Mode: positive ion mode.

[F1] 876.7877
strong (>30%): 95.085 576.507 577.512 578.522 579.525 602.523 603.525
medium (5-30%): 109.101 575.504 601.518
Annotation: Best ion formula, uncertain: C55H104NO6+. The selected precursor is its M+2 isotope peak. Retention 1654 s.

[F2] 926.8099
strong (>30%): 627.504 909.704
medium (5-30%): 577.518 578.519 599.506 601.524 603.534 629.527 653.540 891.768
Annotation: Best ion formula, uncertain: C59H108NO6+. A better scan would help confirm this. Much of the strong signal is not assigned to this ion. Retention 1654 s.

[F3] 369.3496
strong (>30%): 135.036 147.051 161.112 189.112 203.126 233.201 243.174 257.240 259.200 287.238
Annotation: The ion is C27H45+. A better scan would help confirm this. Much of the strong signal is not assigned to this ion. Retention 1657 s.

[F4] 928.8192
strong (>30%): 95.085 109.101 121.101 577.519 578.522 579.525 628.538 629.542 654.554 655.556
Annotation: The ion is C59H108NO6+. Likely class: Glycerolipids. The selected precursor is its M+2 isotope peak. Confidence 0.98. Retention 1661 s.

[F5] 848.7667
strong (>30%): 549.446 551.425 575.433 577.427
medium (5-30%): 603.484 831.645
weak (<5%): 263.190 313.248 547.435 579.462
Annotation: The ion is C53H102NO6+. A better scan would help confirm this. Much of the strong signal is not assigned to this ion. Retention 1662 s.

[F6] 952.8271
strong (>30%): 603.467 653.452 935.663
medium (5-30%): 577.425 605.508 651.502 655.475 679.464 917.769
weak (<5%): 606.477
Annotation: Best ion formula, uncertain: C61H110NO6+. A better scan would help confirm this. Much of the strong signal is not assigned to this ion. Retention 1663 s.

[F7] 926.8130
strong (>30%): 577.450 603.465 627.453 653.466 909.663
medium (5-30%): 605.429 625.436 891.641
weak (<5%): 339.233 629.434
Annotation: Best ion formula, uncertain: C59H108NO6+. A better scan would help confirm this. Much of the strong signal is not assigned to this ion. Retention 1664 s.

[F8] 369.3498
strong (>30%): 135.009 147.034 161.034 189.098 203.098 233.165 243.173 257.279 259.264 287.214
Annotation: The ion is C27H45+. A better scan would help confirm this. Much of the strong signal is not assigned to this ion. Retention 1667 s.

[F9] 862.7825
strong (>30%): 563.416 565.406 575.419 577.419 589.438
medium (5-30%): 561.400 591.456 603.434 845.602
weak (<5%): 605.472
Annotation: Best ion formula, uncertain: C54H104NO6+. A better scan would help confirm this. Much of the strong signal is not assigned to this ion. Retention 1667 s.

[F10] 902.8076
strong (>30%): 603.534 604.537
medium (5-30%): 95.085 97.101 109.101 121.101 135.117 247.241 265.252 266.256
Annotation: Best ion formula, uncertain: C57H108NO6+. Confidence 0.79. Retention 1667 s.
Peak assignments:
- 95.085 C7H11+
- 97.101 C7H13+
- 109.101 C8H13+
- 121.101 C9H13+
- 135.117 C10H15+
- 247.241 C18H31+
- 265.252 C18H33O+
- 603.534 C39H71O4+

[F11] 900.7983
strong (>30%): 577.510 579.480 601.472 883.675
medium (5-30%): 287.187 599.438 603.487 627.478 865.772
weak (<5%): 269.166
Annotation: Best ion formula, uncertain: C57H106NO6+. Much of the strong signal is not assigned to this ion. Retention 1669 s.

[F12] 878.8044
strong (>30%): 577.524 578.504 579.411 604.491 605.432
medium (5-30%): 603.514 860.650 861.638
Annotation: Best ion formula, uncertain: C55H106NO6+. The selected precursor is its M+2 isotope peak. Retention 1669 s.

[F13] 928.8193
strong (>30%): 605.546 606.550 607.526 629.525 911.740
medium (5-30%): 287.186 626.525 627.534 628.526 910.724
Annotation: The ion is C59H108NO6+. The selected precursor is its M+2 isotope peak. Retention 1669 s.

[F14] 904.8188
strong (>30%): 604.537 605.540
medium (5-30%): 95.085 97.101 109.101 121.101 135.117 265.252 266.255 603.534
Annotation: Best ion formula, uncertain: C57H108NO6+. The selected precursor is its M+2 isotope peak. Confidence 0.78. Retention 1671 s.

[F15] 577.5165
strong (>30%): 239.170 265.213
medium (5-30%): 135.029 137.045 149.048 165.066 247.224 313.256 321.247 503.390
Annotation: The ion is C37H69O4+. A better scan would help confirm this. Much of the strong signal is not assigned to this ion. Retention 1671 s.

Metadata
Acquired on: LTQ Velos ETD
Method: LC-MS/MS lipidomics positive mode
Run type: pooled QC
Study: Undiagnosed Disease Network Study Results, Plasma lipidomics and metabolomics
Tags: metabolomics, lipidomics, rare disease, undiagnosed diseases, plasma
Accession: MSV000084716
